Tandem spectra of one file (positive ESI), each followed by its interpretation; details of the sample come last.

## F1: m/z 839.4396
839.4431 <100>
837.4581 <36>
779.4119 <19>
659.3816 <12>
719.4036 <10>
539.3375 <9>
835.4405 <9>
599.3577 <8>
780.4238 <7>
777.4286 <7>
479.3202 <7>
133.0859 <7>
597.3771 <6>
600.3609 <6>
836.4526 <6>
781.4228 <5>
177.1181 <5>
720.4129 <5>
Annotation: Ion formula probably C41H68NaO16+. This scan alone may not settle the call. RT 6.7 min.

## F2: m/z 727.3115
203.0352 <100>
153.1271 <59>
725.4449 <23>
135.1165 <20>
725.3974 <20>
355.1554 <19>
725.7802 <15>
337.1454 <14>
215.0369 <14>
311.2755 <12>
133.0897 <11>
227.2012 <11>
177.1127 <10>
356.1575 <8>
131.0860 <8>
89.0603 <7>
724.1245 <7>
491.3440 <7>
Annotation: Ion formula probably C42H47O11+. RT 6.7 min.

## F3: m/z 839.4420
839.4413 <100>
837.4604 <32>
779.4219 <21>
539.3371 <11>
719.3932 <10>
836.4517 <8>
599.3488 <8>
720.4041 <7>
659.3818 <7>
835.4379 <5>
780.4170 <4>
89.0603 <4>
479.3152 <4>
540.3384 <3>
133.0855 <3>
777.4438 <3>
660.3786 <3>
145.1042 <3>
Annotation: Ion formula probably C41H68NaO16+. This scan alone may not settle the call. RT 6.7 min.

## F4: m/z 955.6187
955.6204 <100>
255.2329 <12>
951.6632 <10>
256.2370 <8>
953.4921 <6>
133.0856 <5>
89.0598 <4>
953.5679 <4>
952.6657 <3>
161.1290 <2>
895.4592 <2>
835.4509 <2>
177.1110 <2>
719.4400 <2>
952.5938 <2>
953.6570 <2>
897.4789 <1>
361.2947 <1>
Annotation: Ion formula C46H92NaO18+; adduct and structure open. This ion alone may not settle the call. RT 6.7 min.

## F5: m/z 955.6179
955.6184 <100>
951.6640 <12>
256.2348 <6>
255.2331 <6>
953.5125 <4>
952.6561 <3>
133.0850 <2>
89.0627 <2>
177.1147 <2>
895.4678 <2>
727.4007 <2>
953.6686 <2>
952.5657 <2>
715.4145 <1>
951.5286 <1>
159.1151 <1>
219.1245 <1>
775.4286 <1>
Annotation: Ion formula C46H92NaO18+; adduct and structure open. This ion alone may not settle the call. RT 6.7 min.

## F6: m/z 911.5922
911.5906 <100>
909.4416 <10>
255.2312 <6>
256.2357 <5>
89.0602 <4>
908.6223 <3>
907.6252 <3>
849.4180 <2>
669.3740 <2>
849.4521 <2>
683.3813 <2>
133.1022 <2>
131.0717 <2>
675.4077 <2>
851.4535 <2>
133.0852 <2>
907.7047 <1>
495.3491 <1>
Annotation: Ion formula C44H88NaO17+; adduct and structure open. This ion alone may not settle the call. RT 6.7 min.

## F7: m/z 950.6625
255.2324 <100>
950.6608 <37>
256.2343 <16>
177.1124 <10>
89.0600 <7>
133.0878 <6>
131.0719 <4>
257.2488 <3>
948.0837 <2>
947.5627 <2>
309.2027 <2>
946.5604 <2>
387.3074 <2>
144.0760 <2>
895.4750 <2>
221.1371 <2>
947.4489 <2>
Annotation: [M+NH4]+ of C46H92O18; probably CCCCCCCCCCCCCC(=O)OCCOCCOCCOCCOCCOCCOCCOCCOCCOCCOCCOCCOCCOCCOCCOCCO or a near isomer. Likely class: Fatty Acyls. (p = 0.71). RT 6.8 min.
Chance of each structure for C46H92O18 [M+NH4]+: CCCCCCCCCCCCCC(=O)OCCOCCOCCOCCOCCOCCOCCOCCOCCOCCOCCOCCOCCOCCOCCOCCO (0.71) | something else (0.29)
Assigned peaks: 89.0600: C4H9O2+ | 255.2324: C16H31O2+ | 950.6608: precursor

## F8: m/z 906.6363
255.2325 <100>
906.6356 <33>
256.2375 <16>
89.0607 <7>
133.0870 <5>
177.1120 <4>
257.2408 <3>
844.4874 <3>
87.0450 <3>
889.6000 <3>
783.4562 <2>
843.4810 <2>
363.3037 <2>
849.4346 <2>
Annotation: [M+NH4]+ of C44H88O17; probably CCCCCCCCCCCCCC(=O)OCCOCCOCCOCCOCCOCCOCCOCCOCCOCCOCCOCCOCCOCCOCCO or a near isomer. Likely class: Fatty Acyls. (p = 0.75). RT 6.8 min.
Chance of each structure for C44H88O17 [M+NH4]+: CCCCCCCCCCCCCC(=O)OCCOCCOCCOCCOCCOCCOCCOCCOCCOCCOCCOCCOCCOCCOCCO (0.75) | something else (0.25)
Assigned peaks: 255.2325: C16H31O2+ | 906.6356: precursor

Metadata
Organism or sample type: Homo sapiens
MS platform: maXis
Study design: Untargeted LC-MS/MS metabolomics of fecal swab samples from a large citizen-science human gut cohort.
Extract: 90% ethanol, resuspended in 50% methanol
Material: feces
Study: AmericanGut3K dataset
Tags: Fecal
